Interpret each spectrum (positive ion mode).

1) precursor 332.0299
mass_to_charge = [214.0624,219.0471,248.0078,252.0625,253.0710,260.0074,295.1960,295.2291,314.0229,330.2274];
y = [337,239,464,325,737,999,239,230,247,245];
ion = ["C13H10O3+•","","","C13H9F3NO+ (loss of CHClO2)","C13H10F3NO+•","","","","",""]
Call: Likely formula C14H9ClF3NO3 ([M+H]+, ion C14H10ClF3NO3+). (p = 0.83). Elutes at 4.3 min.
Possible structures for C14H9ClF3NO3 [M+H]+ (probability): 20% 8-hydroxyefavirenz, O=C1Nc2c(O)cc(Cl)cc2C(C#CC2CC2)(C(F)(F)F)O1; 14% O=C1Nc2cc(O)c(Cl)cc2C(C#CC2CC2)(C(F)(F)F)O1; 3% O=C1Nc2ccc(Cl)cc2C(C#CC2(O)CC2)(C(F)(F)F)O1; 63% none of these

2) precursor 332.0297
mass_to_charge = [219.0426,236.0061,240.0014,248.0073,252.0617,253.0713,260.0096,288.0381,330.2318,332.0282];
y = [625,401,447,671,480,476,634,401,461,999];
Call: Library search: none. No confident formula. Precursor loses CO2 to 288.0381. Elutes at 4.4 min.

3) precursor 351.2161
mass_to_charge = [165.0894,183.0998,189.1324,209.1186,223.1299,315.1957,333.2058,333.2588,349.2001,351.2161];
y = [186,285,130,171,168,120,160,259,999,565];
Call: Best ion formula, uncertain: C20H31O5+. Elutes at 4.4 min.

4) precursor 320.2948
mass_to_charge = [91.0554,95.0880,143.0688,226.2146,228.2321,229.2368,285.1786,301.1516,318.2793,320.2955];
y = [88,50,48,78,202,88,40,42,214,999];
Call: Best ion formula, uncertain: C21H38NO+. Elutes at 4.4 min.

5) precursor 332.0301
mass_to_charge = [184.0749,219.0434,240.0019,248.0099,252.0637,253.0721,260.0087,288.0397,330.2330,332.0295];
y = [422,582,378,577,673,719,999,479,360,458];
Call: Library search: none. No confident formula. Precursor loses CO2 to 288.0397. Elutes at 4.4 min.

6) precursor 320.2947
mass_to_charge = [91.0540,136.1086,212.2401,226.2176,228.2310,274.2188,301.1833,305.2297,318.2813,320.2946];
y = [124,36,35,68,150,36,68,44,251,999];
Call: Best ion formula, uncertain: C21H38NO+. Elutes at 4.4 min.

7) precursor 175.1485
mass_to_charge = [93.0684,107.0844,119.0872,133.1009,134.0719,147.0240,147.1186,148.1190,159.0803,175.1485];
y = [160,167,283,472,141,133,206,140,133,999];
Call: Composition C13H19+; not identified further. Much of the strong signal is not assigned to this ion. Elutes at 4.5 min.

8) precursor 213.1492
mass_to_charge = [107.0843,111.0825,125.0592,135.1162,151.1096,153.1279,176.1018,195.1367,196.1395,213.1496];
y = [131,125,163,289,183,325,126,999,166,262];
ion = ["","","C7H9O2+ (loss of C5H12O)","C10H15+ (loss of C2H6O3)","","C10H17O+ (loss of C2H4O2)","","C12H19O2+ (loss of H2O)","","precursor"]
Call: Tentatively Dihydrojasmonic Acid, CCCCCC1C(=O)CCC1CC(=O)O (C12H20O3, [M+H]+). (p = 0.56). Elutes at 4.5 min.
Possible structures for C12H20O3 [M+H]+ (probability): 56% Dihydrojasmonic Acid, CCCCCC1C(=O)CCC1CC(=O)O; 44% none of these

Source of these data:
Listed for the study as a whole: Homo sapiens, environmental samples
MS platform: maXis
Preparation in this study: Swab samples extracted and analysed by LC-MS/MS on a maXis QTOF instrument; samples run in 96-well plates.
Material: house floor surface
Title: Amazon skin and environmental samples
Tags: Amazon, skin, environment
MassIVE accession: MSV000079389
